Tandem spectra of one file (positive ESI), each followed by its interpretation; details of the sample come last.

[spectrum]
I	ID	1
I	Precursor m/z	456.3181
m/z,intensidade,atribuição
84.0798,61,C5H10N+
86.0959,15,C5H12N+
101.1055,17,
116.0702,19,C5H10NO2+
127.0873,9,C6H11N2O+
129.1021,58,C6H13N2O+
136.0761,14,C8H10NO+
138.1264,9,C9H16N+
155.0805,8,C7H11N2O2+
183.1500,11,
197.1279,30,C10H17N2O2+
197.1644,18,C11H21N2O+
200.1759,9,C10H22N3O+
228.1685,10,C11H22N3O2+
229.1553,34,C11H21N2O3+
261.1230,49,
262.1243,7,
313.2617,10,C21H33N2+
341.2554,84,
342.2563,19,
360.6840,13,
456.3172,100,C22H42N5O5+ (precursor)
Annotation: Ion C22H42N5O5+, likely [M+H]+ of C22H41N5O5; structure open. (p = 0.79). RT 1.5 min.

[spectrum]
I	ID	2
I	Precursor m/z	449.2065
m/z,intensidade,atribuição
86.0965,7,C5H12N+
104.0518,100,C4H10NS+
116.0699,73,C5H10NO2+
130.0853,37,C6H12NO2+
141.0666,15,
157.0991,8,
159.0771,10,
167.0769,9,
175.1068,20,C7H15N2O3+
185.0924,88,C8H13N2O3+
203.1016,69,C8H15N2O4+
204.1056,10,
206.0967,7,C15H12N+
247.1109,75,C10H19N2O3S+
248.1146,11,
271.1106,12,C12H19N2O3S+
272.1026,7,
316.1321,94,C13H22N3O4S+
317.1341,12,
334.1417,18,C13H24N3O5S+
431.2017,8,
447.2255,8,
Annotation: Tentatively CSCCC(NC(=O)C(NC(=O)C(N)C(C)O)C(C)O)C(=O)N1CCCC1C(=O)O or a related isomer (C18H32N4O7S, [M+H]+). Likely class: Carboxylic acids and derivatives. (p = 0.52). RT 1.6 min.
Possible structures for C18H32N4O7S [M+H]+ (probability): CSCCC(NC(=O)C(NC(=O)C(N)C(C)O)C(C)O)C(=O)N1CCCC1C(=O)O, p=0.52; other, p=0.48

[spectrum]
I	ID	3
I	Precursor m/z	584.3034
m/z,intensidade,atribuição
86.0960,8,C5H12N+
127.0861,47,C6H11N2O+
143.0820,5,C6H11N2O2+
147.0784,8,C8H9N3+•
155.0813,25,C7H11N2O2+
171.0762,22,C7H11N2O3+
172.0803,5,
217.1235,11,
244.1267,8,
256.1672,5,
268.1389,8,
284.1655,7,
325.1467,6,
410.2391,9,
413.2032,6,
430.2268,8,
431.2177,6,
438.2383,34,
451.7355,5,
527.2775,5,C23H39N6O8+ loss of C2H3NO
566.2921,9,C25H40N7O8+ loss of H2O
584.3032,100,C25H42N7O9+ (precursor)
Annotation: Ion C25H42N7O9+, likely [M+H]+ of C25H41N7O9; structure open. This scan alone may not settle the call. (p = 0.75). RT 1.4 min.

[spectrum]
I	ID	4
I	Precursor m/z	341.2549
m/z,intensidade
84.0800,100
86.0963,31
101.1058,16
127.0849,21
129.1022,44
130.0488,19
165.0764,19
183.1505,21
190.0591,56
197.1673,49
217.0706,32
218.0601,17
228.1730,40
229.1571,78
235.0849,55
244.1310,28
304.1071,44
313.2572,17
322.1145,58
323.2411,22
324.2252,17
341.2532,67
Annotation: Ion formula probably C17H33N4O3+. May be an in-source fragment. RT 1.5 min.

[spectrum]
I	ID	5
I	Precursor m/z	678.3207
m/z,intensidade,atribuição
165.0773,6,C7H9N4O+
189.0768,9,C9H9N4O+
190.0596,15,C9H8N3O2+
191.0607,5,
193.0721,5,C8H9N4O2+
207.0877,6,C9H11N4O2+
217.0710,13,
218.0668,4,C9H8N5O2+
235.0820,66,
236.0856,10,
244.1312,16,
261.1186,4,
294.1173,11,
304.1033,32,
305.1090,5,
322.1134,30,
323.1178,6,
407.2034,4,
417.1817,7,C14H25N8O7+
435.1979,28,
436.1938,3,
678.3184,100,C29H44N9O10+ (precursor)
Annotation: Ion formula probably C29H44N9O10+. (p = 0.84). RT 1.5 min.

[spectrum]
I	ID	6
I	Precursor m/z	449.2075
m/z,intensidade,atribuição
86.0589,16,C4H8NO+
86.0938,12,
104.0537,60,
105.0565,15,
116.0699,80,C5H10NO2+
120.0817,10,
127.0829,10,
130.0857,49,C6H12NO2+
141.0656,20,C6H9N2O2+
156.0836,9,C8H14NS+
157.0946,21,
159.0917,15,C10H11N2+
175.1033,30,
185.0927,61,C8H13N2O3+
203.1019,81,C8H15N2O4+
204.1046,8,
229.1242,11,C12H21O2S+
233.0944,9,
247.1111,100,C10H19N2O3S+
316.1326,74,
318.6668,10,
334.1448,13,
Annotation: Likely CSCCC(NC(=O)C(NC(=O)C(N)C(C)O)C(C)O)C(=O)N1CCCC1C(=O)O or a close isomer (C18H32N4O7S, [M+H]+). Likely class: Carboxylic acids and derivatives. (p = 0.75). RT 1.6 min.
Possible structures for C18H32N4O7S [M+H]+ (probability): CSCCC(NC(=O)C(NC(=O)C(N)C(C)O)C(C)O)C(=O)N1CCCC1C(=O)O, p=0.75; other, p=0.25

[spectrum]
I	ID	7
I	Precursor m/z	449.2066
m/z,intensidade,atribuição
86.0927,7,
104.0522,100,C4H10NS+
112.0750,11,C6H10NO+
116.0717,49,
130.0861,61,C6H12NO2+
157.0933,9,
159.0766,9,C6H11N2O3+
171.0779,8,
175.1083,32,C7H15N2O3+
185.0903,72,C8H13N2O3+
186.0939,10,
203.1018,47,C8H15N2O4+
204.1061,6,
211.1371,7,
247.1109,90,C10H19N2O3S+
248.1193,8,
249.1047,6,
271.1107,9,C12H19N2O3S+
316.1339,58,
318.1367,7,
334.1393,8,
449.2045,6,C18H33N4O7S+ (precursor)
Annotation: Likely CSCCC(NC(=O)C(NC(=O)C(N)C(C)O)C(C)O)C(=O)N1CCCC1C(=O)O or a close isomer (C18H32N4O7S, [M+H]+). Likely class: Carboxylic acids and derivatives. (p = 0.77). RT 1.6 min.
Possible structures for C18H32N4O7S [M+H]+ (probability): CSCCC(NC(=O)C(NC(=O)C(N)C(C)O)C(C)O)C(=O)N1CCCC1C(=O)O, p=0.77; other, p=0.23

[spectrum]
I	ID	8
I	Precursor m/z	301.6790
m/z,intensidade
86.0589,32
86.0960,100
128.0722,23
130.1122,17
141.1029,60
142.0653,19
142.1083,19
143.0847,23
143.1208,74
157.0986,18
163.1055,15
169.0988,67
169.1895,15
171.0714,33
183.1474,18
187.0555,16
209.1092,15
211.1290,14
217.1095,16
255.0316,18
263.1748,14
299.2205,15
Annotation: Fragments with one fitting formula: 86.0960 C5H12N+, 86.0589 C4H8NO+. Commonly read as 86.0960 (leucine or isoleucine immonium), though other structures fit. No formula scored well. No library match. RT 1.4 min.

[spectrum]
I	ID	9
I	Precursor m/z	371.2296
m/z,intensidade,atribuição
84.0801,48,C5H10N+
111.0890,10,
120.0784,15,
127.0881,14,
129.1011,89,C6H13N2O+
130.0639,8,C9H8N+
130.0869,10,C6H12NO2+
136.0768,8,
146.0652,8,
155.0811,16,C7H11N2O2+
157.0987,8,
215.1392,80,C10H19N2O3+
216.1370,13,C14H18NO+
222.1204,12,
240.1358,76,
240.1639,8,
241.1330,8,C15H17N2O+
244.1662,11,
255.1500,8,C16H19N2O+
258.1424,9,C11H20N3O4+
272.1661,20,
371.2280,100,C17H31N4O5+ (precursor)
Annotation: Ion formula probably C17H31N4O5+. This scan alone may not settle the call. (p = 0.84). RT 1.6 min.

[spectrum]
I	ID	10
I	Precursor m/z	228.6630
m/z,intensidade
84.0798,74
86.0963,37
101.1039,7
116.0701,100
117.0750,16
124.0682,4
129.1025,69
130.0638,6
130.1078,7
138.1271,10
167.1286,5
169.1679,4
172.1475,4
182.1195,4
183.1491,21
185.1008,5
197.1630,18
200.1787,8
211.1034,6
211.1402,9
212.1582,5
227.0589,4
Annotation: No formula scored well. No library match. RT 1.4 min.

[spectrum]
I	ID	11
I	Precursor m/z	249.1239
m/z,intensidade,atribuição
86.0951,26,C5H12N+
91.0551,69,C7H7+
105.0727,14,
114.0416,18,
115.0552,11,
120.0785,100,
132.1029,13,
141.0600,17,
143.1210,11,
145.0638,14,C10H9O+
146.0597,41,C9H8NO+
160.1000,21,C10H12N2+•
175.0877,32,
175.1220,16,C11H15N2+ loss of C2H2O3
186.0925,26,
203.1201,68,
205.0961,12,C11H13N2O2+ loss of C2H4O
221.1302,32,
231.1191,29,
232.1196,21,C13H16N2O2+•
235.1149,19,
249.1224,73,C13H17N2O3+ (precursor)
Annotation: Ion formula probably C13H17N2O3+. (p = 0.87). RT 1.4 min.
Possible structures for C13H16N2O3 [M+H]+ (probability): 2-oxo-5-phenyl-N-propyl-1,3-oxazolidine-3-carboxamide, CCCNC(=O)N1CC(c2ccccc2)OC1=O, p=0.24; 5-benzyl-3-(2-hydroxypropyl)imidazolidine-2,4-dione, CC(O)CN1C(=O)NC(Cc2ccccc2)C1=O, p=0.07; other, p=0.69

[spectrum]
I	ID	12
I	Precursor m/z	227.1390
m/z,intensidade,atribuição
84.0439,1,C4H6NO+
84.0819,1,
86.0589,6,C4H8NO+
86.0952,21,C5H12N+
114.0540,4,C5H8NO2+
114.0893,3,
115.0555,1,
116.0698,2,C5H10NO2+
125.0710,1,
128.1062,2,C7H14NO+ loss of C4H5NO2
129.1023,1,C6H13N2O+ loss of C5H6O2
136.1110,2,C9H14N+ loss of C2H5NO3
153.0599,1,
153.1371,1,C9H17N2+ loss of C2H2O3
157.1326,1,C8H17N2O+ loss of C3H2O2
170.0694,7,
181.0965,1,
181.1348,1,
182.1202,1,
199.1449,5,C10H19N2O2+ loss of CO
210.1149,1,
227.1389,100,C11H19N2O3+ (precursor)
Annotation: Tentatively cyclo(L-Leu-L-4-Hyp), CC(C)CC1NC(=O)C2CC(O)CN2C1=O or a related isomer (C11H18N2O3, [M+H]+). Likely class: Carboxylic acids and derivatives. (p = 0.64). RT 1.6 min.
Possible structures for C11H18N2O3 [M+H]+ (probability): CCC(C)C1NC(=O)C2CC(O)CN2C1=O, p=0.08; cyclo(L-Leu-L-4-Hyp), CC(C)CC1NC(=O)C2CC(O)CN2C1=O, p=0.06; other, p=0.86

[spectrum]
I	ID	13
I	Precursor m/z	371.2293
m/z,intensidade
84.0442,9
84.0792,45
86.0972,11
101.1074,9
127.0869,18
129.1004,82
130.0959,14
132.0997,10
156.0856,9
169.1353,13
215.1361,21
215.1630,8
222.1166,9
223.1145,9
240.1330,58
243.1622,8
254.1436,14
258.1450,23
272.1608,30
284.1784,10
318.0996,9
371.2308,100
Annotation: Ion formula probably C17H31N4O5+. RT 1.6 min.

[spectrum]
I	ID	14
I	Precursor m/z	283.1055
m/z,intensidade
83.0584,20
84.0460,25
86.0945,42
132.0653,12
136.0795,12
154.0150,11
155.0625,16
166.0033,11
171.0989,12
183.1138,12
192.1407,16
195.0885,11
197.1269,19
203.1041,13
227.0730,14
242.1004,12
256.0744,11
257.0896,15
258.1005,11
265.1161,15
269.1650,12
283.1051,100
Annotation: Composition C14H16N2NaO3+; not identified further. Another ion of the same compound would help confirm this. RT 1.5 min.

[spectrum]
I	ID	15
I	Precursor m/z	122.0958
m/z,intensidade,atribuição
86.9255,8,
86.9970,6,
94.9070,4,
95.0482,6,
103.0514,11,
105.0687,100,C8H9+ loss of NH3
122.0950,40,C8H12N+ (precursor)
Annotation: Composition C8H12N+; not identified further. Likely class: Benzene and substituted derivatives. This scan alone may not settle the call. (p = 0.91). RT 1.6 min.

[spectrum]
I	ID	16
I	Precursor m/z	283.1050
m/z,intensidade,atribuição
84.0417,8,C2H7NNaO+
84.0813,30,C5H10N+
86.0596,10,C4H8NO+
86.0979,10,
96.0429,14,C5H6NO+
100.0157,8,C5H3NNa+
110.0718,28,
125.0055,8,
136.0739,8,C6H11NNaO+
149.0614,8,
167.0807,12,C8H11N2O2+
169.0589,10,
175.0753,9,C11H11O2+
175.1220,9,C11H15N2+
187.0813,10,
187.1001,8,
226.1581,10,
240.1466,12,
240.9494,13,
267.1636,9,
274.1243,10,
283.1064,100,C14H16N2NaO3+ (precursor)
Annotation: Likely cyclo(tyrosyl-prolyl), O=C1NC(Cc2ccc(O)cc2)C(=O)N2CCCC12 or a close isomer (C14H16N2O3, [M+Na]+). Likely class: Carboxylic acids and derivatives. Another ion of the same compound would help confirm this. (p = 0.86). RT 1.5 min.

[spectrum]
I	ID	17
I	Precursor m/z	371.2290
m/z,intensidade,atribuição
84.0432,11,C4H6NO+
84.0801,20,C5H10N+
86.0956,5,C5H12N+
110.0725,10,
120.0813,6,
127.0851,7,C6H11N2O+
129.1015,65,C6H13N2O+
130.0975,6,C5H12N3O+
143.0747,6,
155.0820,11,C7H11N2O2+
175.1173,6,C6H15N4O2+
193.0807,5,C6H13N2O5+
195.1691,5,
215.1361,45,
226.1584,5,C16H20N+
240.1345,59,
254.1523,10,C15H18N4+•
258.1468,7,C16H20NO2+
270.1800,9,C13H24N3O3+
272.1611,13,
325.2201,5,C16H29N4O3+ loss of CH2O2
371.2300,100,C17H31N4O5+ (precursor)
Annotation: Ion formula probably C17H31N4O5+. (p = 0.72). RT 1.6 min.

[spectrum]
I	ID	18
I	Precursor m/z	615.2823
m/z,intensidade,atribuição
84.0810,7,C5H10N+
129.1018,14,C6H13N2O+
130.1064,4,
139.0861,3,C7H11N2O+
150.0582,4,C5H12NO2S+
181.0965,7,C9H13N2O2+
195.1120,3,C10H15N2O2+
205.0994,5,
209.0909,4,C10H13N2O3+
222.1257,8,
240.1344,8,C11H18N3O3+
247.1112,45,
248.1146,7,
286.1408,7,
341.1859,3,
351.1678,4,C13H27N4O5S+
360.6900,2,
369.1760,7,
466.2296,3,
521.2660,2,
597.2885,2,
615.2806,100,C26H43N6O9S+ (precursor)
Annotation: Ion C26H43N6O9S+, likely [M+H]+ of C26H42N6O9S; structure open. (p = 0.78). RT 1.4 min.

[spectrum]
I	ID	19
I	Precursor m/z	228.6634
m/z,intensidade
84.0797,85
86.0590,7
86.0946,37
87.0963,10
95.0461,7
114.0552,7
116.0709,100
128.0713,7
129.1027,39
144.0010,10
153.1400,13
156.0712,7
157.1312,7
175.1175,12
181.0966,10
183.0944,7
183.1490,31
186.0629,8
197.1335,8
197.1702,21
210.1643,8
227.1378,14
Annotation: No formula scored well. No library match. RT 1.4 min.

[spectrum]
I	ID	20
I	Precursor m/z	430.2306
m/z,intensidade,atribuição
84.0801,6,C5H10N+
86.0595,32,C4H8NO+
87.0623,4,
120.0783,3,
127.0860,5,C6H11N2O+
136.0764,4,
143.0817,14,C6H11N2O2+
155.0814,7,C7H11N2O2+
169.1329,19,C9H17N2O+
171.0754,11,C7H11N2O3+
197.1274,14,C10H17N2O2+
242.1107,4,
245.1106,4,
254.1485,14,C12H20N3O3+
260.1264,7,C15H18NO3+
272.1613,25,
302.1711,100,C13H24N3O5+
303.1765,13,
325.2203,13,C16H29N4O3+
329.1811,7,C14H25N4O5+
353.2221,7,
428.2474,5,
Annotation: Ion C18H32N5O7+, likely [M+H]+ of C18H31N5O7; structure open. Likely class: Carboxylic acids and derivatives. This scan alone may not settle the call. (p = 0.91). RT 1.4 min.
Possible structures for C18H31N5O7 [M+H]+ (probability): CC(C)CC(NC(=O)CN)C(=O)N1CC(O)CC1C(=O)NCC(=O)NC(C)C(=O)O (in silico), p=0.08; CCC(C)C(NC(=O)CN)C(=O)N1CC(O)CC1C(=O)NCC(=O)NC(C)C(=O)O (in silico), p=0.03; other, p=0.89

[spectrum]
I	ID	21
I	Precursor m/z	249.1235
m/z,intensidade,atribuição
91.0539,100,C7H7+
93.0778,8,
110.0692,16,
115.0428,7,
120.0811,40,
128.0493,20,C9H6N+
130.0611,8,
146.0606,28,C9H8NO+
148.0825,7,
158.0982,8,
160.1122,7,C11H14N+ loss of C2H3NO3
175.0852,34,C10H11N2O+ loss of C3H6O2
175.1312,11,
187.0821,11,
203.1147,21,
204.1204,7,
222.1315,7,
231.1108,57,C13H15N2O2+ loss of H2O
233.1222,12,
233.7734,8,
247.0219,7,
249.1246,54,C13H17N2O3+ (precursor)
Annotation: Ion C13H17N2O3+, likely [M+H]+ of C13H16N2O3; structure open. (p = 0.81). RT 1.4 min.
Possible structures for C13H16N2O3 [M+H]+ (probability): 5-benzyl-3-(2-hydroxypropyl)imidazolidine-2,4-dione, CC(O)CN1C(=O)NC(Cc2ccccc2)C1=O, p=0.19; other, p=0.81

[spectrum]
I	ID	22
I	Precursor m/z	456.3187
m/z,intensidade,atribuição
84.0798,59,C5H10N+
86.0951,27,C5H12N+
101.1065,14,C5H13N2+
116.0702,29,C5H10NO2+
129.1019,60,C6H13N2O+
136.0759,14,C8H10NO+
155.0811,9,C7H11N2O2+
183.1485,15,C10H19N2O+
197.1292,30,C10H17N2O2+
197.1649,23,C11H21N2O+
210.1600,9,C11H20N3O+
217.1188,8,C9H17N2O4+
228.1698,13,C11H22N3O2+
229.1543,39,C11H21N2O3+
261.1245,43,
313.2602,15,
323.2420,11,C17H31N4O2+
324.2278,8,C17H30N3O3+
341.2545,83,C17H33N4O3+
342.2573,15,
360.6888,13,
456.3176,100,C22H42N5O5+ (precursor)
Annotation: Ion C22H42N5O5+, likely [M+H]+ of C22H41N5O5; structure open. (p = 0.78). RT 1.5 min.

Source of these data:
Study organism: Homo sapiens
Instrument: maXis
Study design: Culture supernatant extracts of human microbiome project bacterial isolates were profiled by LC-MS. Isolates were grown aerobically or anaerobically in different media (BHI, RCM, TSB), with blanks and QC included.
Setting: anaerobic
Medium: brain heart infusion broth
Strain: Lactobacillus gasseri EX336960VC02
Extract: SPE, 100% methanol elution
Material: culture supernatant
Method: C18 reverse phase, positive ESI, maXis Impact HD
Project: HMP cultures full set
MassIVE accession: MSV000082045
